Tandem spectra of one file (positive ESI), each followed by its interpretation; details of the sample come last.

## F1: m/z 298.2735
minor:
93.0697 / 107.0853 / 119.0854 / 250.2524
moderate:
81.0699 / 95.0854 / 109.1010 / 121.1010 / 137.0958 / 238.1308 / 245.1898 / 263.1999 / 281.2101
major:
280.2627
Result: C18H36NO2+; most likely C18H35NO2 as [M+H]+. No structure assigned. Estimated probability 0.84. Eluted at 9.7 min.
Annotated peaks: 280.2627 C18H34NO+ loss of H2O | 250.2524 C17H32N+ loss of CH4O2 | 137.0958 C9H13O+ loss of C9H23NO | 119.0854 C9H11+ loss of C9H25NO2 | 109.1010 C8H13+ loss of C10H23NO2 | 107.0853 C8H11+ loss of C10H25NO2 | 95.0854 C7H11+ | 93.0697 C7H9+ | 81.0699 C6H9+

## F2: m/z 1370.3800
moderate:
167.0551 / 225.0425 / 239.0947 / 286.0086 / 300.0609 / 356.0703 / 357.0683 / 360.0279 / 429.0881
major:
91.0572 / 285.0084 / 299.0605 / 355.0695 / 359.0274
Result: Likely siloxane background ion. Estimated probability 0.95. Eluted at 12.9 min.

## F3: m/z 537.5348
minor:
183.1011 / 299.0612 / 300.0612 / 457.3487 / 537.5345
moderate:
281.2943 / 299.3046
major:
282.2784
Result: Likely N-[2-(hexadecanoylamino)ethyl]hexadecanamide, CCCCCCCCCCCCCCCC(=O)NCCNC(=O)CCCCCCCCCCCCCCC or a close isomer (C34H68N2O2, [M+H]+). Likely class: Fatty Acyls. Estimated probability 0.73. Eluted at 12.6 min.
Structure candidates for C34H68N2O2 [M+H]+, most likely first: N-[2-(hexadecanoylamino)ethyl]hexadecanamide, CCCCCCCCCCCCCCCC(=O)NCCNC(=O)CCCCCCCCCCCCCCC (0.73) | 2-hexyl-N-[2-(2-hexyldecanoylamino)ethyl]decanamide, CCCCCCCCC(CCCCCC)C(=O)NCCNC(=O)C(CCCCCC)CCCCCCCC (0.04) | other (0.23)
Annotated peaks: 537.5345 C34H69N2O2+ precursor | 299.3046 C18H39N2O+ | 282.2784 C18H36NO+ | 281.2943 C18H37N2+

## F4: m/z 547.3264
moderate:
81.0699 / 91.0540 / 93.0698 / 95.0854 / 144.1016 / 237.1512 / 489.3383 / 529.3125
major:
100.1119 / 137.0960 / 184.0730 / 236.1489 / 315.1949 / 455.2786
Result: Small ions: 144.1016 C7H14NO2+, 137.0960 C9H13O+, 100.1119 C6H14N+, 95.0854 C7H11+, 93.0698 C7H9+, 91.0540 C7H7+, 81.0699 C6H9+. Eluted at 10.1 min.

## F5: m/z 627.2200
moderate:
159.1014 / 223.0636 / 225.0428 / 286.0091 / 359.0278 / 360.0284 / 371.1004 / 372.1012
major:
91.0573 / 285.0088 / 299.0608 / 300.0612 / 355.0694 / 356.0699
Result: Likely siloxane background ion. Estimated probability 0.95. Eluted at 11.0 min.

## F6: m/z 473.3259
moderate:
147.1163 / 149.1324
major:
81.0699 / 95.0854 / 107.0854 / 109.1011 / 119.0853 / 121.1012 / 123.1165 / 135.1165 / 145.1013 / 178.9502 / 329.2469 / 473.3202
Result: Ranked ion formulas (unconfirmed): C29H45O5+ (score 0.86, explains 95%). If C29H45O5+: assigned ions: 329.2469 C22H33O2+, 149.1324 C11H17+, 147.1163 C11H15+, 135.1165 C10H15+, 123.1165 C9H15+, 119.0853 C9H11+, 109.1011 C8H13+, 107.0854 C8H11+, 95.0854 C7H11+, 81.0699 C6H9+. Eluted at 11.1 min.

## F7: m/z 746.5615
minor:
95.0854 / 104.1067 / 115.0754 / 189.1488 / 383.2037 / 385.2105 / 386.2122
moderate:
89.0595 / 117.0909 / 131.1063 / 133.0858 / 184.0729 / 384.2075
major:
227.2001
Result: Best ion formula, uncertain: C37H80NO13+. The call may need more than this one scan. Estimated probability 0.69. Eluted at 10.5 min.
Structure candidates for C37H76O13 [M+NH4]+, most likely first: CCCCCCCCCCCCCOCCOCCOCCOCCOCCOCCOCCOCCOCCOCCOCCOCCO (0.20) | other (0.80)
Annotated peaks: 227.2001 C14H27O2+ | 189.1488 C10H21O3+ | 184.0729 C9H12O4+• | 131.1063 C7H15O2+ | 117.0909 C6H13O2+ | 115.0754 C6H11O2+ | 95.0854 C7H11+ | 89.0595 C4H9O2+

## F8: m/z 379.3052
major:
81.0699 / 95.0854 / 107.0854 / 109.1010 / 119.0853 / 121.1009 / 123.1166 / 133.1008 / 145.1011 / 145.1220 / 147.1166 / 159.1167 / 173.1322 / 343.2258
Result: Ranked ion formulas (unconfirmed): C20H43O6+ (score 0.61, explains 91%). The first would be C20H42O6 as [M+H]+. If C20H43O6+: main product ions: 173.1322 C13H17+, 147.1166 C11H15+, 145.1220 C8H17O2+, 123.1166 C9H15+, 119.0853 C9H11+, 109.1010 C8H13+, 107.0854 C8H11+, 95.0854 C7H11+, 81.0699 C6H9+. Eluted at 9.7 min.

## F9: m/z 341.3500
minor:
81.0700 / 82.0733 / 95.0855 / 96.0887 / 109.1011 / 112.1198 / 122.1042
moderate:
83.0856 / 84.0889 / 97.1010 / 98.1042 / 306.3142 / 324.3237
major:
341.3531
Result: Losses from the precursor: NH3 to 324.3237. Small ions: 109.1011 C8H13+, 97.1010 C7H13+, 95.0855 C7H11+, 83.0856 C6H11+, 81.0700 C6H9+. Eluted at 12.4 min.

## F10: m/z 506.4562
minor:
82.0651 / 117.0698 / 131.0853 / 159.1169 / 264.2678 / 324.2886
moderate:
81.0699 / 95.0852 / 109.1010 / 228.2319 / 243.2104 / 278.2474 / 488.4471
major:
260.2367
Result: A weak lead: Cer 32:3;O2, C32H59NO3, [M+H]+. Estimated probability 0.52. Eluted at 12.8 min.
Annotated peaks: 324.2886 C20H38NO2+ loss of C12H22O | 278.2474 C18H32NO+ | 264.2678 C18H34N+ | 260.2367 C18H30N+ | 243.2104 C18H27+ | 228.2319 C14H30NO+ | 131.0853 C10H11+ | 117.0698 C9H9+ | 109.1010 C8H13+ | 95.0852 C7H11+ | 82.0651 C5H8N+ | 81.0699 C6H9+

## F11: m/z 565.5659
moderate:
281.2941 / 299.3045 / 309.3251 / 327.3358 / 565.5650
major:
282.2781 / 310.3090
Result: Likely N-[2-(hexadecanoylamino)ethyl]octadecanamide, CCCCCCCCCCCCCCCCCC(=O)NCCNC(=O)CCCCCCCCCCCCCCC or a close isomer (C36H72N2O2, [M+H]+). Likely class: Fatty Acyls. Estimated probability 0.73. Eluted at 10.9 min.
Structure candidates for C36H72N2O2 [M+H]+, most likely first: N-[2-(hexadecanoylamino)ethyl]octadecanamide, CCCCCCCCCCCCCCCCCC(=O)NCCNC(=O)CCCCCCCCCCCCCCC (0.73) | other (0.27)
Annotated peaks: 565.5650 C36H73N2O2+ precursor | 327.3358 C20H43N2O+ | 310.3090 C20H40NO+ | 309.3251 C20H41N2+ | 299.3045 C18H39N2O+ | 282.2781 C18H36NO+ | 281.2941 C18H37N2+

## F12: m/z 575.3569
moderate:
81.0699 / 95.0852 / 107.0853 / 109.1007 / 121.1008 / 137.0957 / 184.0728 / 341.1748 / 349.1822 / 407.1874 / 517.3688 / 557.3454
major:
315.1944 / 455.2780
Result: Best ion formula, uncertain: C33H51O8+. Estimated probability 0.86. Eluted at 10.5 min.
Annotated peaks: 557.3454 C33H49O7+ loss of H2O | 455.2780 C28H39O5+ loss of C5H12O3 | 341.1748 C21H25O4+ | 315.1944 C20H27O3+ | 184.0728 C9H12O4+• | 137.0957 C9H13O+ | 109.1007 C8H13+ | 107.0853 C8H11+ | 95.0852 C7H11+ | 81.0699 C6H9+

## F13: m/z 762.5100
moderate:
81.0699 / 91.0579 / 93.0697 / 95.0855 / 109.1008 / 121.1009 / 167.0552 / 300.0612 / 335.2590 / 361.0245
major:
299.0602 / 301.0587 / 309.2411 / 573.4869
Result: Small ions: 109.1008 C8H13+, 95.0855 C7H11+, 93.0697 C7H9+, 81.0699 C6H9+. Eluted at 11.7 min.

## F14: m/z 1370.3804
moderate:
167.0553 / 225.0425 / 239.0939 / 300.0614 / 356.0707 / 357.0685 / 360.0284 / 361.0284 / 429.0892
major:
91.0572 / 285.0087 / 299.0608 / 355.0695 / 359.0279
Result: Likely siloxane background ion. Estimated probability 0.95. Eluted at 12.0 min.

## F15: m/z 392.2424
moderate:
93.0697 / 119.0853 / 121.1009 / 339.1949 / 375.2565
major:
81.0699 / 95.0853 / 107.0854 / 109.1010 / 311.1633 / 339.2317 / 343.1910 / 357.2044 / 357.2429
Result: Losses from the precursor: H2O + NH3 to 357.2044. Small ions: 119.0853 C9H11+, 109.1010 C8H13+, 107.0854 C8H11+, 95.0853 C7H11+, 93.0697 C7H9+, 81.0699 C6H9+. Eluted at 10.0 min.

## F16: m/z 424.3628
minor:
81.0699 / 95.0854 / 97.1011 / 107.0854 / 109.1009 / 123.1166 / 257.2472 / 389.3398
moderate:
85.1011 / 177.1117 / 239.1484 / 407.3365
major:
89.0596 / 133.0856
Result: Likely Laureth-5, CCCCCCCCCCCCOCCOCCOCCOCCOCCO or a close isomer (C22H46O6, [M+NH4]+). Likely class: Organooxygen compounds. Estimated probability 0.80. Eluted at 11.5 min.
Structure candidates for C22H46O6 [M+NH4]+, most likely first: Laureth-5, CCCCCCCCCCCCOCCOCCOCCOCCOCCO (0.80) | other (0.20)
Annotated peaks: 407.3365 C22H47O6+ loss of NH3 | 239.1484 C10H23O6+ loss of C12H27N | 123.1166 C9H15+ | 109.1009 C8H13+ | 107.0854 C8H11+ | 97.1011 C7H13+ | 95.0854 C7H11+ | 85.1011 C6H13+ | 81.0699 C6H9+

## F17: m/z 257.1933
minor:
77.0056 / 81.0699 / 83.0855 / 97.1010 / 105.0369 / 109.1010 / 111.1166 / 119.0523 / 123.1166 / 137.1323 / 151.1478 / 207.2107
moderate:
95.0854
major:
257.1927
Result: C15H29OS+; most likely C15H28OS as [M+H]+. No structure assigned. Estimated probability 0.88. Eluted at 10.1 min.
Annotated peaks: 257.1927 C15H29OS+ precursor | 207.2107 C15H27+ loss of H2OS | 151.1478 C11H19+ loss of C4H10OS | 137.1323 C10H17+ loss of C5H12OS | 123.1166 C9H15+ loss of C6H14OS | 119.0523 C5H11OS+ loss of C10H18 | 111.1166 C8H15+ loss of C7H14OS | 109.1010 C8H13+ loss of C7H16OS | 105.0369 C4H9OS+ loss of C11H20 | 97.1010 C7H13+ loss of C8H16OS | 95.0854 C7H11+ loss of C8H18OS | 83.0855 C6H11+ loss of C9H18OS | 81.0699 C6H9+ loss of C9H20OS | 77.0056 C2H5OS+ loss of C13H24

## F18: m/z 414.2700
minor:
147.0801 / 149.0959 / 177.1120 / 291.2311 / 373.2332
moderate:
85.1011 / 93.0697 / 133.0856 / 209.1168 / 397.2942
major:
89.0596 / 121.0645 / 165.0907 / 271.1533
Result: Best ion formula, uncertain: C26H37O4+. The selected precursor is its M+1 isotope peak. Estimated probability 0.78. Eluted at 10.7 min.

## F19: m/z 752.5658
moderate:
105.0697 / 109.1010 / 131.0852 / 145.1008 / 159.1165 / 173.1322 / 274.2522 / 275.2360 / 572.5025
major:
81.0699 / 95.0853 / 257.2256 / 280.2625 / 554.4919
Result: Probably HexCer 37:4;O3, C43H77NO9, as [M+H]+. Estimated probability 0.73. Eluted at 12.9 min.
Annotated peaks: 572.5025 C37H66NO3+ loss of C6H12O6 | 554.4919 C37H64NO2+ loss of C6H14O7 | 280.2625 C18H34NO+ | 275.2360 C19H31O+ | 274.2522 C19H32N+ | 257.2256 C19H29+ | 173.1322 C13H17+ | 131.0852 C10H11+ | 109.1010 C8H13+ | 105.0697 C8H9+ | 95.0853 C7H11+ | 81.0699 C6H9+

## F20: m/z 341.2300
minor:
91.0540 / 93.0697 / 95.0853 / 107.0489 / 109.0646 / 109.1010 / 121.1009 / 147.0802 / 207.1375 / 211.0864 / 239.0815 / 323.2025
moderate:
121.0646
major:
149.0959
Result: Best ion formula, uncertain: C19H33O5+. Estimated probability 0.69. Eluted at 9.7 min.
Annotated peaks: 207.1375 C13H19O2+ loss of C6H14O3 | 149.0959 C10H13O+ loss of C9H20O4 | 147.0802 C10H11O+ loss of C9H22O4 | 121.0646 C8H9O+ | 109.1010 C8H13+ | 109.0646 C7H9O+ | 95.0853 C7H11+ | 93.0697 C7H9+

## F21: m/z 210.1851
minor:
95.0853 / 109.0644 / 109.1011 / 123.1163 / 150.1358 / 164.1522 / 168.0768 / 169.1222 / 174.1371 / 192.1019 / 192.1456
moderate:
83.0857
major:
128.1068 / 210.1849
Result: C13H24NO+; most likely C13H23NO as [M+H]+. No structure assigned. A better scan would help confirm this. Estimated probability 0.80. Eluted at 9.8 min.
Annotated peaks: 210.1849 C13H24NO+ precursor | 128.1068 C7H14NO+ loss of C6H10 | 123.1163 C9H15+ loss of C4H9NO | 109.1011 C8H13+ loss of C5H11NO | 109.0644 C7H9O+ loss of C6H15N | 95.0853 C7H11+ loss of C6H13NO | 83.0857 C6H11+ loss of C7H13NO

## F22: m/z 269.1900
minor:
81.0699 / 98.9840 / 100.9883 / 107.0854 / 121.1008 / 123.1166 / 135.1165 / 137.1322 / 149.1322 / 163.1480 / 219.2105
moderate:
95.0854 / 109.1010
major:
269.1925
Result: Ranked ion formulas (unconfirmed): C19H25O+ (score 0.85, explains 71%). If C19H25O+: peaks explained: 163.1480 C12H19+, 149.1322 C11H17+, 137.1322 C10H17+, 135.1165 C10H15+, 123.1166 C9H15+, 109.1010 C8H13+, 107.0854 C8H11+, 95.0854 C7H11+, 81.0699 C6H9+. Eluted at 10.1 min.

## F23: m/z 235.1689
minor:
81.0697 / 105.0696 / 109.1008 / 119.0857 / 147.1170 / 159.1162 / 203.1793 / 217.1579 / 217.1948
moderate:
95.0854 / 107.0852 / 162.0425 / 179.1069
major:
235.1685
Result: The ion is C15H23O2+. Estimated probability 1.00. Eluted at 11.4 min.
Structure candidates, most likely first: Valerenic acid, CC(=CC1CCC(C)C2CCC(C)=C12)C(=O)O as [M+H]+ (0.27) | 7-methylidene-10-oxo-4-propan-2-ylundec-5-enoic acid, C=C(C=CC(CCC(=O)O)C(C)C)CCC(C)=O as [M+H-H2O]+ (0.08) | CC1CCC2C(C(=O)O)=CC3CC(C)(C)CC132 as [M+H]+ (0.05) | other (0.60)
Annotated peaks: 235.1685 C15H23O2+ precursor | 217.1579 C15H21O+ loss of H2O | 179.1069 C11H15O2+ loss of C4H8 | 147.1170 C11H15+ loss of C4H8O2 | 119.0857 C9H11+ loss of C6H12O2 | 109.1008 C8H13+ loss of C7H10O2 | 107.0852 C8H11+ loss of C7H12O2 | 105.0696 C8H9+ loss of C7H14O2 | 95.0854 C7H11+ loss of C8H12O2 | 81.0697 C6H9+ loss of C9H14O2

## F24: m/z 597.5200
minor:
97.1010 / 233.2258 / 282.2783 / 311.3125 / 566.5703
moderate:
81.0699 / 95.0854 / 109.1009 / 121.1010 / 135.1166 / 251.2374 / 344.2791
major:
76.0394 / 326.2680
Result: Best ion formula, uncertain: C35H69N2O5+. Estimated probability 0.55. Eluted at 12.1 min.
Annotated peaks: 344.2791 C19H38NO4+ | 326.2680 C19H36NO3+ | 282.2783 C18H36NO+ | 251.2374 C17H31O+ | 233.2258 C17H29+ | 135.1166 C10H15+ | 109.1009 C8H13+ | 97.1010 C7H13+ | 95.0854 C7H11+ | 81.0699 C6H9+ | 76.0394 C2H6NO2+

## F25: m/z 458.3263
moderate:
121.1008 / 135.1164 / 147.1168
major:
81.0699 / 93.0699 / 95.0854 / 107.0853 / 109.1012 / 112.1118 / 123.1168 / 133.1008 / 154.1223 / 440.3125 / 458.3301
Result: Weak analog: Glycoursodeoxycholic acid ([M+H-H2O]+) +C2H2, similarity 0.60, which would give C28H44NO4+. Small ions: 154.1223 C9H16NO+, 147.1168 C11H15+, 135.1164 C10H15+, 123.1168 C9H15+, 112.1118 C7H14N+, 109.1012 C8H13+, 107.0853 C8H11+, 95.0854 C7H11+, 93.0699 C7H9+, 81.0699 C6H9+. Eluted at 11.2 min.

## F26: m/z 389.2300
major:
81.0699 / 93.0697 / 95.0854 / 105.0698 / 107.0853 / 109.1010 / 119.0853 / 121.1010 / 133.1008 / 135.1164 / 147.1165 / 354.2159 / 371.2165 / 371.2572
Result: Ranked ion formulas (unconfirmed): C21H34NaO5+ (score 0.13, explains 86%). Small ions: 147.1165 C11H15+, 135.1164 C10H15+, 119.0853 C9H11+, 109.1010 C8H13+, 107.0853 C8H11+, 105.0698 C8H9+, 95.0854 C7H11+, 93.0697 C7H9+, 81.0699 C6H9+. Eluted at 9.9 min.

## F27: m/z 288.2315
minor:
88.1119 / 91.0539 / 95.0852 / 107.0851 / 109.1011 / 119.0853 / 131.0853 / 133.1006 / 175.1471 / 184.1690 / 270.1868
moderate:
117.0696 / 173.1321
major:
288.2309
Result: C19H30NO+; most likely C19H29NO as [M+H]+. No structure assigned. Estimated probability 0.87. Eluted at 10.5 min.
Annotated peaks: 288.2309 C19H30NO+ precursor | 184.1690 C11H22NO+ loss of C8H8 | 175.1471 C13H19+ loss of C6H11NO | 173.1321 C13H17+ loss of C6H13NO | 131.0853 C10H11+ loss of C9H19NO | 119.0853 C9H11+ loss of C10H19NO | 117.0696 C9H9+ loss of C10H21NO | 109.1011 C8H13+ loss of C11H17NO | 107.0851 C8H11+ loss of C11H19NO | 95.0852 C7H11+ loss of C12H19NO | 91.0539 C7H7+ loss of C12H23NO | 88.1119 C5H14N+

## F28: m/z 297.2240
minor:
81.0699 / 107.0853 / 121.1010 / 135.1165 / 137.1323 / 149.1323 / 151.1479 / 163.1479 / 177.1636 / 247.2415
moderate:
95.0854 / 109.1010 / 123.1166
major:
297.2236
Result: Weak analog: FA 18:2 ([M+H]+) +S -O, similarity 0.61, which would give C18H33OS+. Ranked ion formulas (unconfirmed): C18H33OS+ (score 0.45, explains 100%). Small ions: 163.1479 C12H19+, 151.1479 C11H19+, 149.1323 C11H17+, 137.1323 C10H17+, 135.1165 C10H15+, 123.1166 C9H15+, 109.1010 C8H13+, 107.0853 C8H11+, 95.0854 C7H11+, 81.0699 C6H9+. Eluted at 10.7 min.

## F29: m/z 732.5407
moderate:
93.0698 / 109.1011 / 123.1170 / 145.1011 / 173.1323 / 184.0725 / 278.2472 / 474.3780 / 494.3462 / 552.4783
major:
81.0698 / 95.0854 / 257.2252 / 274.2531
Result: Best ion formula, uncertain: C43H74NO8+. This ion alone may not settle the call. Estimated probability 0.74. Eluted at 12.2 min.
Annotated peaks: 552.4783 C37H62NO2+ loss of C6H12O6 | 494.3462 C28H48NO6+ | 474.3780 C26H52NO6+ | 278.2472 C18H32NO+ | 274.2531 C19H32N+ | 257.2252 C19H29+ | 184.0725 C9H12O4+• | 173.1323 C13H17+ | 123.1170 C9H15+ | 109.1011 C8H13+ | 95.0854 C7H11+ | 93.0698 C7H9+ | 81.0698 C6H9+
